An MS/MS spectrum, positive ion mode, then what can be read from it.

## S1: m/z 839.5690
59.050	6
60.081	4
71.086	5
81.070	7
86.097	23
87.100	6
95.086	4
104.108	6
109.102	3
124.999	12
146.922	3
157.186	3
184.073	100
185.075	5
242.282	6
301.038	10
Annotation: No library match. Formula: undetermined. By mass alone: 104.108 C5H14NO+, 86.097 C5H12N+, 81.070 C6H9+, 59.050 C3H7O+.

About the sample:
Organism listed for the study: Rattus norvegicus
MS platform: Thermo Q Exactive HF-X Orbitrap
Method: positive ion mode, reversed phase HSS T3
Run details: material: Rat H9C2 cell line; chromatography: Reversed phase; ACQUITY UPLC HSS T3 (100 x 2.1mm,1.8um)
Study: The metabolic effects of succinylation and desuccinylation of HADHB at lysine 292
